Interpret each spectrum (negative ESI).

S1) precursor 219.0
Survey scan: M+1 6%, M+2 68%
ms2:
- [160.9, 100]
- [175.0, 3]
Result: Ion formula probably C8H5Cl2O3-. Retention 47.9 min. CE 35.

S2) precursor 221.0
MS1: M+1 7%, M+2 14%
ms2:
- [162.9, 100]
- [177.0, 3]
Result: Ion formula C8H5Cl2O3-; adduct and structure open. The selected precursor is its M+2 isotope peak. Retention 48.0 min. CE 35.

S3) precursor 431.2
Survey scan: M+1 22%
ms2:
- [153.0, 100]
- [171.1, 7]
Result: A weak lead: LPA 18:3, C21H37O7P, [M-H]-. A better scan would help confirm this. (p = 0.66). Retention 48.0 min. CE 35.

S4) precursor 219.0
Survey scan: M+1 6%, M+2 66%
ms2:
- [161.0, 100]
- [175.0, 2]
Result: Ion formula C8H5Cl2O3-; adduct and structure open. Retention 48.0 min. CE 35.

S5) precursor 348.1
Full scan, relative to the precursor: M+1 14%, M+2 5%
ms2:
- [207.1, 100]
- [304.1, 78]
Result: Tentatively Ampicillin, CC1(C)SC2C(NC(=O)C(N)c3ccccc3)C(=O)N2C1C(=O)O or a related isomer (C16H19N3O4S, [M-H]-). A better scan would help confirm this. (p = 0.56). Retention 48.0 min. CE 35.
Ranked candidates for C16H19N3O4S [M-H]-: Ampicillin, CC1(C)SC2C(NC(=O)C(N)c3ccccc3)C(=O)N2C1C(=O)O (0.56) | CC1(C)SC2CN(NC(=O)Cc3ccccc3)C(=O)N2C1C(=O)O (0.03) | CC1(C(=O)O)CSC2C(NC(=O)C(N)c3ccccc3)C(=O)N2C1 (0.03) | other (0.38)

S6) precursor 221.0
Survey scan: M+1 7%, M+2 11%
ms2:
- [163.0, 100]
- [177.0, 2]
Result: Ion formula C8H5Cl2O3-; adduct and structure open. The selected precursor is its M+2 isotope peak. Retention 48.0 min. CE 35.

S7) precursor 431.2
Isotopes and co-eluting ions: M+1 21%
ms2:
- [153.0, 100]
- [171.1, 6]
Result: Ion formula probably C21H36O7P-. A better scan would help confirm this. Retention 48.0 min. CE 35.

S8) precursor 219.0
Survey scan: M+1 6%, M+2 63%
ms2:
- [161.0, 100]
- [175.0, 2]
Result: Ion formula C8H5Cl2O3-; adduct and structure open. A better scan would help confirm this. Retention 48.0 min. CE 35.

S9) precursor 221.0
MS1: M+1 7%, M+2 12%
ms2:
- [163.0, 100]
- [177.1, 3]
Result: Ion formula probably C8H5Cl2O3-. The selected precursor is its M+2 isotope peak. Retention 48.0 min. CE 35.

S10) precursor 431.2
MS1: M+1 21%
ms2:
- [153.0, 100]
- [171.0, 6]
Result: Ion formula probably C21H36O7P-. A better scan would help confirm this. Retention 48.0 min. CE 35.

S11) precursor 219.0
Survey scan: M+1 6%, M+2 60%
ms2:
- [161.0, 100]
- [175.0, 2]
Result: Ion formula C8H5Cl2O3-; adduct and structure open. Likely class: Benzene and substituted derivatives. (p = 0.96). Retention 48.0 min. CE 35.

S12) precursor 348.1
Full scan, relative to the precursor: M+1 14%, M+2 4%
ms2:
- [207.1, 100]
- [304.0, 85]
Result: Tentatively Ampicillin, CC1(C)SC2C(NC(=O)C(N)c3ccccc3)C(=O)N2C1C(=O)O or a related isomer (C16H19N3O4S, [M-H]-). A better scan would help confirm this. (p = 0.68). Retention 48.0 min. CE 35.
Ranked candidates for C16H19N3O4S [M-H]-: Ampicillin, CC1(C)SC2C(NC(=O)C(N)c3ccccc3)C(=O)N2C1C(=O)O (0.68) | Penicillin T, CC1(C)SC2C(NC(=O)Cc3ccc(N)cc3)C(=O)N2C1C(=O)O (0.03) | other (0.29)

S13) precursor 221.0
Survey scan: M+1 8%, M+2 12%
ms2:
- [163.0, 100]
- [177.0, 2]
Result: Ion formula probably C8H5Cl2O3-. The selected precursor is its M+2 isotope peak. Retention 48.0 min. CE 35.

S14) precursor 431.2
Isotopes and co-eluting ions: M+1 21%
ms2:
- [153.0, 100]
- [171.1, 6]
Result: Ion formula probably C21H36O7P-. A better scan would help confirm this. Retention 48.1 min. CE 35.

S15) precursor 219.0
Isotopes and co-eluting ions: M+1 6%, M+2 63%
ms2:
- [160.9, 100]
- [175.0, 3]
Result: Ion formula probably C8H5Cl2O3-. A better scan would help confirm this. Retention 48.1 min. CE 35.

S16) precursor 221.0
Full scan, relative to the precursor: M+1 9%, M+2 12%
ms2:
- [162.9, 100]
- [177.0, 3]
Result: [M-H]- of C8H6Cl2O3; best candidate, uncertain: 2,4-Dichlorophenoxyacetic acid, O=C(O)COc1ccc(Cl)cc1Cl. The selected precursor is its M+2 isotope peak. (p = 0.60). Retention 48.1 min. CE 35.

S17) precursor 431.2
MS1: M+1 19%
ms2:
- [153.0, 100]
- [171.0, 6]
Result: Ion formula probably C21H36O7P-. A better scan would help confirm this. Retention 48.1 min. CE 35.

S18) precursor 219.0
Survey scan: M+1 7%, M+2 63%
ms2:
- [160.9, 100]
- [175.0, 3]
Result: Ion formula probably C8H5Cl2O3-. Retention 48.1 min. CE 35.

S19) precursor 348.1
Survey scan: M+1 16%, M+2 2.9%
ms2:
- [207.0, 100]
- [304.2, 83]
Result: Tentatively Ampicillin, CC1(C)SC2C(NC(=O)C(N)c3ccccc3)C(=O)N2C1C(=O)O or a related isomer (C16H19N3O4S, [M-H]-). A better scan would help confirm this. (p = 0.56). Retention 48.1 min. CE 35.
Ranked candidates for C16H19N3O4S [M-H]-: Ampicillin, CC1(C)SC2C(NC(=O)C(N)c3ccccc3)C(=O)N2C1C(=O)O (0.56) | CC1(C)SC2CN(NC(=O)Cc3ccccc3)C(=O)N2C1C(=O)O (0.03) | CC1(C(=O)O)CSC2C(NC(=O)C(N)c3ccccc3)C(=O)N2C1 (0.03) | other (0.38)

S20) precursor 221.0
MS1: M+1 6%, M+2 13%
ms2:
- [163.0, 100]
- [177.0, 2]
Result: Ion formula probably C8H5Cl2O3-. The selected precursor is its M+2 isotope peak. Retention 48.1 min. CE 35.

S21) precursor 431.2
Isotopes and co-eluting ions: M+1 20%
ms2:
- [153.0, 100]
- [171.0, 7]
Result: A weak lead: LPA 18:3, C21H37O7P, [M-H]-. A better scan would help confirm this. (p = 0.66). Retention 48.1 min. CE 35.

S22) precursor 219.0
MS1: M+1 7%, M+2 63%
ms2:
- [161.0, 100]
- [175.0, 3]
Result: Ion formula C8H5Cl2O3-; adduct and structure open. Retention 48.1 min. CE 35.

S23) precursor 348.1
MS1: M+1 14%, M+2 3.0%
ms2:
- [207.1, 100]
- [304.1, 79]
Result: Ion formula probably C16H18N3O4S-. A better scan would help confirm this. Retention 48.1 min. CE 35.

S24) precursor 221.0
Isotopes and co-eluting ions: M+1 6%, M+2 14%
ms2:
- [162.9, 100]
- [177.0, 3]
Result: [M-H]- of C8H6Cl2O3; best candidate, uncertain: 2,4-Dichlorophenoxyacetic acid, O=C(O)COc1ccc(Cl)cc1Cl. Likely class: Benzene and substituted derivatives. The selected precursor is its M+2 isotope peak. (p = 0.67). Retention 48.1 min. CE 35.

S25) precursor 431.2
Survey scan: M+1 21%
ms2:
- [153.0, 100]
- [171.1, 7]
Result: Ion formula probably C21H36O7P-. A better scan would help confirm this. Retention 48.1 min. CE 35.

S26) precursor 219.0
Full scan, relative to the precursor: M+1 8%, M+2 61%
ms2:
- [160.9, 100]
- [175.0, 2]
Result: Ion formula C8H5Cl2O3-; adduct and structure open. A better scan would help confirm this. Retention 48.1 min. CE 35.

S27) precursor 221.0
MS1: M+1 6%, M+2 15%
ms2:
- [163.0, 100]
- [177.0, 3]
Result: Ion formula C8H5Cl2O3-; adduct and structure open. The selected precursor is its M+2 isotope peak. Retention 48.2 min. CE 35.

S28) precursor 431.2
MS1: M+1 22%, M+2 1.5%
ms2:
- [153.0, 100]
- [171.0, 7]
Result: Ion formula probably C21H36O7P-. A better scan would help confirm this. Retention 48.2 min. CE 35.

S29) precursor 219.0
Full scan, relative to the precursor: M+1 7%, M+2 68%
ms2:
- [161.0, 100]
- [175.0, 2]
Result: Ion formula C8H5Cl2O3-; adduct and structure open. Retention 48.2 min. CE 35.

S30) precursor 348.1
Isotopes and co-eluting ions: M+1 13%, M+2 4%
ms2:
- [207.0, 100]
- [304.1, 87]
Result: Tentatively Ampicillin, CC1(C)SC2C(NC(=O)C(N)c3ccccc3)C(=O)N2C1C(=O)O or a related isomer (C16H19N3O4S, [M-H]-). A better scan would help confirm this. (p = 0.56). Retention 48.2 min. CE 35.
Ranked candidates for C16H19N3O4S [M-H]-: Ampicillin, CC1(C)SC2C(NC(=O)C(N)c3ccccc3)C(=O)N2C1C(=O)O (0.56) | CC1(C)SC2CN(NC(=O)Cc3ccccc3)C(=O)N2C1C(=O)O (0.06) | Penicillin T, CC1(C)SC2C(NC(=O)Cc3ccc(N)cc3)C(=O)N2C1C(=O)O (0.06) | cephradine, CC1=C(C(=O)O)N2C(=O)C(NC(=O)C(N)C3=CCC=CC3)C2SC1 (0.04) | other (0.28)

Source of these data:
Listed for the study as a whole: Jatropha curcas, blank sample
MS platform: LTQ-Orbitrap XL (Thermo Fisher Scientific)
This injection: tissue: fruit; dev stage: stage 2; organism: Jatropha curcas; isolate: KDRI2022_SE15_JC0002
Project: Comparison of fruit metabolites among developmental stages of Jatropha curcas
